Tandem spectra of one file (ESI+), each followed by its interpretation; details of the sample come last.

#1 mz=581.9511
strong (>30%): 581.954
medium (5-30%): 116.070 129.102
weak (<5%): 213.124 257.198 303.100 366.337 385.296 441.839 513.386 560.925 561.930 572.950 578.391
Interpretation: Low-mass fragments fit 116.070 C5H10NO2+. Observed at 7.0 min.

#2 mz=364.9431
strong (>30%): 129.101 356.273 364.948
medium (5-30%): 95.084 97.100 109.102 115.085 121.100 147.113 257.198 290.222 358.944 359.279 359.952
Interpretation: Low-mass fragments fit 115.085 C5H11N2O+, 109.102 C8H13+, 97.100 C7H13+. Observed at 7.0 min.

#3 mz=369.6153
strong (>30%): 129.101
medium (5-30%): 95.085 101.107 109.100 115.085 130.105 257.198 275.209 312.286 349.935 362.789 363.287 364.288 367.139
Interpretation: Low-mass fragments fit 115.085 C5H11N2O+, 101.107 C5H13N2+. Observed at 7.0 min.

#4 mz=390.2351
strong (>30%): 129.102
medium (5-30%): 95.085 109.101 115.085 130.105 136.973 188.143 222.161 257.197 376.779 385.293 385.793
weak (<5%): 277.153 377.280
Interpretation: Best ion formula, uncertain: C21H32N3O4+. A better scan would help confirm this. Estimated probability 0.72. Observed at 7.0 min.
Peaks: 277.153 C15H21N2O3+; 188.143 C13H18N+; 115.085 C5H11N2O+; 109.101 C8H13+; 95.085 C7H11+

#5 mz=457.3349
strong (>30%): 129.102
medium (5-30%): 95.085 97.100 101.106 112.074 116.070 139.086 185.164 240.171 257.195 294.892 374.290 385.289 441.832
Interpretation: C23H45N4O5+; most likely C23H44N4O5 as [M+H]+. No structure assigned. A better scan would help confirm this. Estimated probability 0.84. Observed at 7.0 min.
Peaks: 374.290 C20H40NO5+; 257.195 C12H25N4O2+; 185.164 C10H21N2O+; 139.086 C7H11N2O+; 116.070 C5H10NO2+; 112.074 C6H10NO+; 101.106 C5H13N2+; 97.100 C7H13+; 95.085 C7H11+

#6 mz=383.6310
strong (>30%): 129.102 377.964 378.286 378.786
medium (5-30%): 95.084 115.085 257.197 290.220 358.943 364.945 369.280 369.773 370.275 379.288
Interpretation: Low-mass fragments fit 115.085 C5H11N2O+. Observed at 7.0 min.

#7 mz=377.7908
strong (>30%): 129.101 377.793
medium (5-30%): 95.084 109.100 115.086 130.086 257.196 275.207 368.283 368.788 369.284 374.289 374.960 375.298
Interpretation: Low-mass fragments fit 115.086 C5H11N2O+. Observed at 7.1 min.

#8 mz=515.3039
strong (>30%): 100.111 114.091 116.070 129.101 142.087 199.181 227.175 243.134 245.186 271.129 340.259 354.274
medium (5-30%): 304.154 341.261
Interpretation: Low-mass fragments fit 116.070 C5H10NO2+, 100.111 C6H14N+. Observed at 7.1 min.

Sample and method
Organism or sample type: Photorhabdus or Xenorhabdus
Instrument: impact
Preparation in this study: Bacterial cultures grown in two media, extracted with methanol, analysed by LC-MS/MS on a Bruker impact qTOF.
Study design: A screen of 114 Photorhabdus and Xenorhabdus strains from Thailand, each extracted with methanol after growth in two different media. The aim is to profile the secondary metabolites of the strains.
Sample: method: Bruker impact qTOF LC-MS/MS; extract: methanol; material: bacterial culture extract
Title: PhotoXeno Thai screen
